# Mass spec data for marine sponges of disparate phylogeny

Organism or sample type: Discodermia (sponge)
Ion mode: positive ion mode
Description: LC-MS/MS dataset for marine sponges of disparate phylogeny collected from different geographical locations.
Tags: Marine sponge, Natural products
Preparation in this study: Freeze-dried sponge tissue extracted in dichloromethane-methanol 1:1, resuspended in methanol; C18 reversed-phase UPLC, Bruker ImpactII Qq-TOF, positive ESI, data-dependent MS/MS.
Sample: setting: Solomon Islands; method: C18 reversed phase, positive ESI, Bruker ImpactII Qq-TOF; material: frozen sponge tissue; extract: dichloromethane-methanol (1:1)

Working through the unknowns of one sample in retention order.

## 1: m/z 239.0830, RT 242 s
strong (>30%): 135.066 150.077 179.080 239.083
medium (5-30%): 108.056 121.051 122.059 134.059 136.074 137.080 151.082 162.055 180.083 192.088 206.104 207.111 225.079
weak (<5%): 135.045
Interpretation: Tentative formulas, best first: C11H15N2O2S+ 0.22. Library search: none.

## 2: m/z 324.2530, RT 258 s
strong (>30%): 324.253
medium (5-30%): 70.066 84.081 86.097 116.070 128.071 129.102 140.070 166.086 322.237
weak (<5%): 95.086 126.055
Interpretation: Ion C19H34NO3+, likely [M+H]+ of C19H33NO3; structure open.
Ranked candidates for C19H33NO3 [M+H]+: 0.08 Melophlin C, CCCCCCCC(C)CCCC(O)=C1C(=O)C(C)N(C)C1=O; 0.05 Melophlin O, CCC(C)CCCCCCCCC(O)=C1C(=O)C(C)N(C)C1=O; 0.05 Melophlin N, CC(C)CCCCCCCCCC(O)=C1C(=O)C(C)N(C)C1=O; 0.04 CCCCCCCCC(C)CCC(=O)C1=C(O)C(C)N(C)C1=O; 0.78 other
Assigned peaks: 324.253 C19H34NO3+ (precursor); 166.086 C9H12NO2+; 140.070 C7H10NO2+; 128.071 C6H10NO2+; 126.055 C6H8NO2+; 116.070 C5H10NO2+; 95.086 C7H11+; 86.097 C5H12N+; 84.081 C5H10N+; 70.066 C4H8N+

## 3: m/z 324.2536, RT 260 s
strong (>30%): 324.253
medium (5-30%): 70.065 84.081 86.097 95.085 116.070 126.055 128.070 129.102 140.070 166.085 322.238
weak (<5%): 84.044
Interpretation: Ion C19H34NO3+, likely [M+H]+ of C19H33NO3; structure open.
Ranked candidates for C19H33NO3 [M+H]+: 0.15 Melophlin O, CCC(C)CCCCCCCCC(O)=C1C(=O)C(C)N(C)C1=O; 0.15 Melophlin C, CCCCCCCC(C)CCCC(O)=C1C(=O)C(C)N(C)C1=O; 0.10 Melophlin N, CC(C)CCCCCCCCCC(O)=C1C(=O)C(C)N(C)C1=O; 0.09 melophlin B, CCCCCCCCC(C)CCC(O)=C1C(=O)C(C)N(C)C1=O; 0.51 other
Assigned peaks: 324.253 C19H34NO3+ (precursor); 166.085 C9H12NO2+; 140.070 C7H10NO2+; 128.070 C6H10NO2+; 126.055 C6H8NO2+; 116.070 C5H10NO2+; 95.085 C7H11+; 86.097 C5H12N+; 84.081 C5H10N+; 84.044 C4H6NO+; 70.065 C4H8N+

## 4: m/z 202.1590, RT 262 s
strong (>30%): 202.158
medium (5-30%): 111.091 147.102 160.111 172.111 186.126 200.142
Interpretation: Ion C14H20N+, likely [M+H]+ of C14H19N; structure open.

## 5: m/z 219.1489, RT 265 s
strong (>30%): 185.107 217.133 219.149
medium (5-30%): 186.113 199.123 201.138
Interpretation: Ion C13H19N2O+, likely [M+H]+ of C13H18N2O; structure open.

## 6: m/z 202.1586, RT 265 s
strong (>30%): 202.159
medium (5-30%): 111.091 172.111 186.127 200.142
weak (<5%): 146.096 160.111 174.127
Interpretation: Ion C14H20N+, likely [M+H]+ of C14H19N; structure open.
Ranked candidates for C14H19N [M+H]+: 0.14 6-methyl-1,2,3,4,7,8,9,10-octahydrophenanthridine, Cc1nc2c(c3c1CCCC3)CCCC2; 0.04 CC1CCCc2cc3c(nc21)CCCC3 (in silico); 0.82 other
Assigned peaks: 202.159 C14H20N+ (precursor); 186.127 C13H16N+ (CH4 lost); 174.127 C12H16N+ (C2H4 lost); 172.111 C12H14N+ (C2H6 lost); 160.111 C11H14N+ (C3H6 lost); 146.096 C10H12N+ (C4H8 lost)

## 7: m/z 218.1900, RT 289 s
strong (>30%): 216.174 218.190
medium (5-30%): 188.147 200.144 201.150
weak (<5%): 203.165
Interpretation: The ion is C15H24N+.

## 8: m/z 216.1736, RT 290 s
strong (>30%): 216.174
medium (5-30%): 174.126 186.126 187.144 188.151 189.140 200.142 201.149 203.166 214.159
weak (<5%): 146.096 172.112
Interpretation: Ion C15H22N+, likely [M+H]+ of C15H21N; structure open.

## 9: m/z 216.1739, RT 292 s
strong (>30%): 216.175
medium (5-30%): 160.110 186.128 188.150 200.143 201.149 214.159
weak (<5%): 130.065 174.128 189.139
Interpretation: Ion C15H22N+, likely [M+H]+ of C15H21N; structure open.

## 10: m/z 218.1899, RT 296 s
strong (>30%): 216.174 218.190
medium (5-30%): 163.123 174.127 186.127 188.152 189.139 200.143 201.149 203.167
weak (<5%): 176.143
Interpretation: The ion is C15H24N+.

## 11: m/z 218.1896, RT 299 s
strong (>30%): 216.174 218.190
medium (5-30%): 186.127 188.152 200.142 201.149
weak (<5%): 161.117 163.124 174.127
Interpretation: The ion is C15H24N+. This scan alone may not settle the call.

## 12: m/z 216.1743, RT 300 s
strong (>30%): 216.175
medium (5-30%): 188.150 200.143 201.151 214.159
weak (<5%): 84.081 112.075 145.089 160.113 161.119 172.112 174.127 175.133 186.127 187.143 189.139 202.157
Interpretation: Ion C15H22N+, likely [M+H]+ of C15H21N; structure open.

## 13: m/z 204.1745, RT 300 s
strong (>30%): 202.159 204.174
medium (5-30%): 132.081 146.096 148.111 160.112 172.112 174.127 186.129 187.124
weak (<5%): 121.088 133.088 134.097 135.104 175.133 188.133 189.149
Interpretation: The ion is C14H22N+.

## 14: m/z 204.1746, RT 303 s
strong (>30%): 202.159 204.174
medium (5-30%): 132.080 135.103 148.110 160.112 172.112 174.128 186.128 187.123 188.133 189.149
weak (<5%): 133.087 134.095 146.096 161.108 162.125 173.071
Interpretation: The ion is C14H22N+.

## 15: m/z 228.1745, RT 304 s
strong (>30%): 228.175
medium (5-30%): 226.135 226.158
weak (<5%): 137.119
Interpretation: Ion C16H22N+, likely [M+H]+ of C16H21N; structure open.

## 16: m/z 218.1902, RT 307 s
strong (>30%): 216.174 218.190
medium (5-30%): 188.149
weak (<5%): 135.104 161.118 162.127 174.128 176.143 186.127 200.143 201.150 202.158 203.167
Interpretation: The ion is C15H24N+.

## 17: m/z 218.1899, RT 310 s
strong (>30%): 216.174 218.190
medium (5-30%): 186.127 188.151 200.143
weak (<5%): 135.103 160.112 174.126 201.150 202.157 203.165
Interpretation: The ion is C15H24N+.

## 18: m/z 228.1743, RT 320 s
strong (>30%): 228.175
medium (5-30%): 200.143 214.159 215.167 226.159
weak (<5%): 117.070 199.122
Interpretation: The ion is C16H22N+.

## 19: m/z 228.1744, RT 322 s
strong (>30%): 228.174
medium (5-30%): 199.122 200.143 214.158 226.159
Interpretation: The ion is C16H22N+.
